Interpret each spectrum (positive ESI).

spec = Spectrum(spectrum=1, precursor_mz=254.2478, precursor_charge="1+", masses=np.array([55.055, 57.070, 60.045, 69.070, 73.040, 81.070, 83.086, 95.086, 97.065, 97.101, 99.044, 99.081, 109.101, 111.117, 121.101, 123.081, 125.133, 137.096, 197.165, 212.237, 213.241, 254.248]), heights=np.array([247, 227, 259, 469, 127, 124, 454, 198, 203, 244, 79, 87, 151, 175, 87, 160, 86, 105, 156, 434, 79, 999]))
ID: Likely formula C16H31NO ([M+H]+, ion C16H32NO+). (p = 0.76). Retention time: 312 s.
Annotated peaks: 254.248 = precursor; 212.237 = C14H30N+ (loss of C2H2O); 137.096 = C9H13O+; 125.133 = C9H17+; 121.101 = C9H13+; 111.117 = C8H15+; 109.101 = C8H13+; 99.081 = C6H11O+; 97.101 = C7H13+; 97.065 = C6H9O+; 95.086 = C7H11+; 83.086 = C6H11+; 81.070 = C6H9+; 69.070 = C5H9+; 60.045 = C2H6NO+; 57.070 = C4H9+; 55.055 = C4H7+

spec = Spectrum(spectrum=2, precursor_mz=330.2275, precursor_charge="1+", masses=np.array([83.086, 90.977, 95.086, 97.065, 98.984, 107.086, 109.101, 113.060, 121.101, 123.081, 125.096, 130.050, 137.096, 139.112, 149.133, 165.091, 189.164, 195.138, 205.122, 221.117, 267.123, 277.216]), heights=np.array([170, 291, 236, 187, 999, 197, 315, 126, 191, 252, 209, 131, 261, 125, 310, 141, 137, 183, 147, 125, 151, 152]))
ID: Best ion formula, uncertain: C17H32NO5+. (p = 0.80). Retention time: 341 s.
Annotated peaks: 195.138 = C12H19O2+; 189.164 = C14H21+; 165.091 = C10H13O2+; 149.133 = C11H17+; 139.112 = C9H15O+; 137.096 = C9H13O+; 130.050 = C5H8NO3+; 125.096 = C8H13O+; 121.101 = C9H13+; 113.060 = C6H9O2+; 109.101 = C8H13+; 107.086 = C8H11+; 97.065 = C6H9O+; 95.086 = C7H11+; 83.086 = C6H11+

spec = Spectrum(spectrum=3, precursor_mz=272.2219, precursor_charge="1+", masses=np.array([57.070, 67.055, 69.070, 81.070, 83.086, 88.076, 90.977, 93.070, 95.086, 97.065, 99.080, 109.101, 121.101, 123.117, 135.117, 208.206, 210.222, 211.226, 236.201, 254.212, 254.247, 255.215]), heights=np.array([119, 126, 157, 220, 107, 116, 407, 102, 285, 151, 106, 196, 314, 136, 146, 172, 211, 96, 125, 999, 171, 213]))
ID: Likely formula C15H29NO3 ([M+H]+, ion C15H30NO3+). (p = 0.78). Retention time: 322 s.
Annotated peaks: 254.212 = C15H28NO2+ (loss of H2O); 236.201 = C15H26NO+ (loss of 2 H2O); 210.222 = C14H28N+ (loss of CH2O3); 208.206 = C14H26N+ (loss of CH2O2 + H2O); 135.117 = C10H15+; 123.117 = C9H15+; 121.101 = C9H13+; 109.101 = C8H13+; 99.080 = C6H11O+; 97.065 = C6H9O+; 95.086 = C7H11+; 93.070 = C7H9+; 88.076 = C4H10NO+; 83.086 = C6H11+; 81.070 = C6H9+; 69.070 = C5H9+; 67.055 = C5H7+; 57.070 = C4H9+

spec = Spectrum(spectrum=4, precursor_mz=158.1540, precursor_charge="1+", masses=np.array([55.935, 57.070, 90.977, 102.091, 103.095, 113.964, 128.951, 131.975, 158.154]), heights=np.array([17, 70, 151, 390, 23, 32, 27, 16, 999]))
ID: Composition C9H20NO+; not identified further. This scan alone may not settle the call. (p = 0.98). Retention time: 318 s.
Annotated peaks: 158.154 = precursor; 102.091 = C5H12NO+ (loss of C4H8); 57.070 = C4H9+

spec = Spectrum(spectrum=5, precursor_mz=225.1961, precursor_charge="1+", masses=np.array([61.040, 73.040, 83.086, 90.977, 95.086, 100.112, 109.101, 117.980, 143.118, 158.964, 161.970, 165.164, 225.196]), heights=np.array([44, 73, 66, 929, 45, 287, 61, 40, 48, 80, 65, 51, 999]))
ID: Best ion formula, uncertain: C13H25N2O+. This spectrum alone may not be enough to confirm it. Retention time: 317 s.

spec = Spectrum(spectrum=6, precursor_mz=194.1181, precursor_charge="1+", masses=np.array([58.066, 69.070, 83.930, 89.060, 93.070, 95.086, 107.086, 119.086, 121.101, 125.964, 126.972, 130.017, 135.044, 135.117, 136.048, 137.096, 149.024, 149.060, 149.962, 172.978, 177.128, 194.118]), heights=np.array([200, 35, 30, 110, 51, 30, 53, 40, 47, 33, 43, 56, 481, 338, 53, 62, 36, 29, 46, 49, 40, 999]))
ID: Best ion formula, uncertain: C11H16NO2+. (p = 0.80). Retention time: 329 s.
Annotated peaks: 194.118 = precursor; 149.060 = C9H9O2+ (loss of C2H7N); 137.096 = C9H13O+ (loss of C2H3NO); 135.117 = C10H15+ (loss of CHNO2); 135.044 = C8H7O2+ (loss of C3H9N); 121.101 = C9H13+ (loss of C2H3NO2); 119.086 = C9H11+ (loss of C2H5NO2); 107.086 = C8H11+ (loss of C3H5NO2); 95.086 = C7H11+ (loss of C4H5NO2); 93.070 = C7H9+; 69.070 = C5H9+; 58.066 = C3H8N+
Candidates, with the chance of each: (3-carboxyphenyl)methyl-trimethylazanium, C[N+](C)(C)Cc1cccc(C(=O)O)c1 as [M]+ 30%; (4-carboxyphenyl)methyl-trimethylazanium, C[N+](C)(C)Cc1ccc(C(=O)O)cc1 as [M]+ 17%; 1,3-Benzodioxolylbutanamine, CCC(N)Cc1ccc2c(c1)OCO2 as [M+H]+ 7%; not listed 46%

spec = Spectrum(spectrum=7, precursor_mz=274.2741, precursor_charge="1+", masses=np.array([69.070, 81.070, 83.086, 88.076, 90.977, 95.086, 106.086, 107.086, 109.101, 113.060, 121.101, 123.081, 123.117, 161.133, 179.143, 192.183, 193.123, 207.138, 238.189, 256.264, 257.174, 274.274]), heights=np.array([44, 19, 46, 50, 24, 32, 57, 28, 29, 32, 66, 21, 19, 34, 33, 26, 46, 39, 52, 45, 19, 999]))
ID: Best ion formula, uncertain: C16H36NO2+. (p = 0.85). Retention time: 339 s.
Annotated peaks: 274.274 = precursor; 256.264 = C16H34NO+ (loss of H2O); 123.117 = C9H15+; 121.101 = C9H13+; 109.101 = C8H13+; 107.086 = C8H11+; 95.086 = C7H11+; 83.086 = C6H11+; 81.070 = C6H9+; 69.070 = C5H9+

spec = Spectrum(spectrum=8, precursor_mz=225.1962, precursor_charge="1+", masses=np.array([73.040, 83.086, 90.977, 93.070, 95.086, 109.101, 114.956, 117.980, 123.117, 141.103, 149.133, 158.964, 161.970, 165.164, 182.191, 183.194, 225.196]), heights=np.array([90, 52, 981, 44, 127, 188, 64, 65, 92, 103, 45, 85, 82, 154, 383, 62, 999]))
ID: Best ion formula, uncertain: C13H25N2O+. This spectrum alone may not be enough to confirm it. Retention time: 338 s.

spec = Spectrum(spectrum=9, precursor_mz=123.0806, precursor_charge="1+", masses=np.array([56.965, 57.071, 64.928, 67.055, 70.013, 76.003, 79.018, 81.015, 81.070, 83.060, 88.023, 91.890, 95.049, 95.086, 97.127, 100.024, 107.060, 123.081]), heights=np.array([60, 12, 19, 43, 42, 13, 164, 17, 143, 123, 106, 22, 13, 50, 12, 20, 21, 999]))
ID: Likely formula C8H10O ([M+H]+, ion C8H11O+). Retention time: 325 s.

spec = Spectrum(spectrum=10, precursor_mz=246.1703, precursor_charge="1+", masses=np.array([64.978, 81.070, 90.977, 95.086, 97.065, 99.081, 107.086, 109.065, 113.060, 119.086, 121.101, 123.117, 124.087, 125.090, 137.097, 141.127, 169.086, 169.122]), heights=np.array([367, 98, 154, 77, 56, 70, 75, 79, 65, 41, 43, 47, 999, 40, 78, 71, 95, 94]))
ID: Best ion formula, uncertain: C12H24NO4+. Retention time: 312 s.

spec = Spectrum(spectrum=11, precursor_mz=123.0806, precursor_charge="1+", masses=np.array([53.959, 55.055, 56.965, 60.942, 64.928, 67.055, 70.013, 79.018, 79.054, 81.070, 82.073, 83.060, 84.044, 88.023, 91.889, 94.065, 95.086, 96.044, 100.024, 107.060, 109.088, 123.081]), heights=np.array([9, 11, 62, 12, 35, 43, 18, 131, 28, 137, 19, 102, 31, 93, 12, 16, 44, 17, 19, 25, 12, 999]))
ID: Likely formula C8H10O ([M+H]+, ion C8H11O+). Retention time: 315 s.

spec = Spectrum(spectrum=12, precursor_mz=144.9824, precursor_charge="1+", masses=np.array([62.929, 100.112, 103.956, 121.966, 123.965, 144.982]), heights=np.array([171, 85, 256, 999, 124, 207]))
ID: Reads as inorganic or metal-containing ion. (p = 0.80). Retention time: 325 s.

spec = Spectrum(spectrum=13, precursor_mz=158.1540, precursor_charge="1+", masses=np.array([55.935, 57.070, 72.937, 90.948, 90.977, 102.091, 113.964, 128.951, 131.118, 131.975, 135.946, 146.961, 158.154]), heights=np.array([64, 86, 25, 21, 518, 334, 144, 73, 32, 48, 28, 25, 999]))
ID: Composition C9H20NO+; not identified further. This scan alone may not settle the call. Retention time: 331 s.

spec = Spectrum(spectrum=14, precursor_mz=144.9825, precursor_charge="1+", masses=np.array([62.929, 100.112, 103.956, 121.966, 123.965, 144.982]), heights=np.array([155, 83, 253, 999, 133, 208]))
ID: Reads as inorganic or metal-containing ion. (p = 0.80). Retention time: 336 s.

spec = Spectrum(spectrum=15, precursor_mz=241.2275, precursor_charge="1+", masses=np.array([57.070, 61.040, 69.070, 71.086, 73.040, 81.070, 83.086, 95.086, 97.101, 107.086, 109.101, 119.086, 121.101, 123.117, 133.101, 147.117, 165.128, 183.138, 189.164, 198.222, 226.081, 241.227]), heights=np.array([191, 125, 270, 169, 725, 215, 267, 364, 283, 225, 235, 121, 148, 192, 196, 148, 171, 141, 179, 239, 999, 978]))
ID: Best ion formula, uncertain: C14H29N2O+. This scan alone may not settle the call. (p = 0.75). Retention time: 329 s.
Annotated peaks: 241.227 = precursor; 198.222 = C13H28N+ (loss of HNCO); 123.117 = C9H15+; 121.101 = C9H13+; 119.086 = C9H11+; 109.101 = C8H13+; 107.086 = C8H11+; 97.101 = C7H13+; 95.086 = C7H11+; 83.086 = C6H11+; 81.070 = C6H9+; 73.040 = C2H5N2O+; 71.086 = C5H11+; 69.070 = C5H9+; 57.070 = C4H9+

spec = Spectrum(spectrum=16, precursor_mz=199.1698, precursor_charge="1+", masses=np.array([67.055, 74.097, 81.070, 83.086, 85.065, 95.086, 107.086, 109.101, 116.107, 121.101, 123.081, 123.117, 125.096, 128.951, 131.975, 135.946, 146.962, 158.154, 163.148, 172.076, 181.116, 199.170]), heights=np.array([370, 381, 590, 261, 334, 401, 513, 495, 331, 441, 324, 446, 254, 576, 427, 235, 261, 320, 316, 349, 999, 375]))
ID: Composition C12H23O2+; not identified further. Retention time: 329 s.

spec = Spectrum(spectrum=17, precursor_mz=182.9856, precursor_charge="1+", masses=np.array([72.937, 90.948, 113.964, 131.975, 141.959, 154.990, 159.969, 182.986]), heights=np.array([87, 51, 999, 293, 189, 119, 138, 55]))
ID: Reads as inorganic or metal-containing ion. (p = 0.80). Retention time: 344 s.

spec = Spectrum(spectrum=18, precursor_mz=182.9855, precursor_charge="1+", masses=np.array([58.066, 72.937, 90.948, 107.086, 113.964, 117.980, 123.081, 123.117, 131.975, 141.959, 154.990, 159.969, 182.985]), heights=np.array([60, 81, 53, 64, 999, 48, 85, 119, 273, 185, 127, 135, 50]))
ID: Reads as inorganic or metal-containing ion. (p = 0.80). Retention time: 321 s.

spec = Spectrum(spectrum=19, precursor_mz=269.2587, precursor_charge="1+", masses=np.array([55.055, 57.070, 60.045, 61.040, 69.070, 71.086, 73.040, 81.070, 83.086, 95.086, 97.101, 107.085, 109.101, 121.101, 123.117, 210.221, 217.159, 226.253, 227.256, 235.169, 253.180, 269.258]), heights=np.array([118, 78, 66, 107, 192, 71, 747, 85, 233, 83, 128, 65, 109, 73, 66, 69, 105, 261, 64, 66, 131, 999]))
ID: Likely formula C16H32N2O ([M+H]+, ion C16H33N2O+). (p = 0.77). Retention time: 333 s.
Annotated peaks: 269.258 = precursor; 226.253 = C15H32N+ (loss of HNCO); 210.221 = C14H28N+ (loss of C2H5NO); 123.117 = C9H15+; 121.101 = C9H13+; 109.101 = C8H13+; 107.085 = C8H11+; 97.101 = C7H13+; 95.086 = C7H11+; 83.086 = C6H11+; 81.070 = C6H9+; 73.040 = C2H5N2O+; 71.086 = C5H11+; 69.070 = C5H9+; 60.045 = C2H6NO+; 57.070 = C4H9+; 55.055 = C4H7+

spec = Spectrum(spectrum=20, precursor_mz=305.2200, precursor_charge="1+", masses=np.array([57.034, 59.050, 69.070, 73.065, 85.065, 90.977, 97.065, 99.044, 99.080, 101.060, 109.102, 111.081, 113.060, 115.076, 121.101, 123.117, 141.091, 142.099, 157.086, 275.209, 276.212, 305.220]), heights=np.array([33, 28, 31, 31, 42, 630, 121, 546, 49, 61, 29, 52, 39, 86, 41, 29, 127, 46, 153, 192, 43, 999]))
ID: Likely formula C16H30N2O2 ([M+Na]+, ion C16H30N2NaO2+). Another ion of the same compound would help confirm this. (p = 0.80). Retention time: 314 s.
Annotated peaks: 305.220 = precursor; 275.209 = C15H28N2NaO+ (loss of CH2O); 141.091 = C8H13O2+; 123.117 = C9H15+; 121.101 = C9H13+; 115.076 = C6H11O2+; 113.060 = C6H9O2+; 111.081 = C7H11O+; 109.102 = C8H13+; 101.060 = C5H9O2+; 99.080 = C6H11O+; 99.044 = C5H7O2+; 97.065 = C6H9O+; 85.065 = C5H9O+; 73.065 = C4H9O+; 69.070 = C5H9+; 59.050 = C3H7O+; 57.034 = C3H5O+

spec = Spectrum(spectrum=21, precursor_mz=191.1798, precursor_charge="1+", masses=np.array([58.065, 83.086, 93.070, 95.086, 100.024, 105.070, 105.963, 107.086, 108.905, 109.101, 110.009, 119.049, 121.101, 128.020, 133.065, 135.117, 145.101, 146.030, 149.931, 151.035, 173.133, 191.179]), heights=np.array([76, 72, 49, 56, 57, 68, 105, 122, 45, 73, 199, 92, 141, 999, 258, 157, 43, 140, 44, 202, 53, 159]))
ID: Best ion formula, uncertain: C14H23+. This spectrum alone may not be enough to confirm it. Much of the strong signal is not assigned to this ion. Retention time: 341 s.

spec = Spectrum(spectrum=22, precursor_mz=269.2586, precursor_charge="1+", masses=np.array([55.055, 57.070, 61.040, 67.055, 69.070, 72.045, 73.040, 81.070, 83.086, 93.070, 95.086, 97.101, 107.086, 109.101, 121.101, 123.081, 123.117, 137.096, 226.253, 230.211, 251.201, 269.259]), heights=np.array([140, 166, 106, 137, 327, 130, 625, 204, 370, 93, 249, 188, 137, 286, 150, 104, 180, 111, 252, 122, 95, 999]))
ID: Likely formula C16H32N2O ([M+H]+, ion C16H33N2O+). (p = 0.76). Retention time: 344 s.
Annotated peaks: 269.259 = precursor; 226.253 = C15H32N+ (loss of HNCO); 137.096 = C9H13O+; 123.117 = C9H15+; 121.101 = C9H13+; 109.101 = C8H13+; 107.086 = C8H11+; 97.101 = C7H13+; 95.086 = C7H11+; 93.070 = C7H9+; 83.086 = C6H11+; 81.070 = C6H9+; 73.040 = C2H5N2O+; 72.045 = C3H6NO+; 69.070 = C5H9+; 67.055 = C5H7+; 57.070 = C4H9+; 55.055 = C4H7+

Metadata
MS platform: Q Exactive
Run details: run type: blank
Project: Nicotine Feeding Response Metabolomics
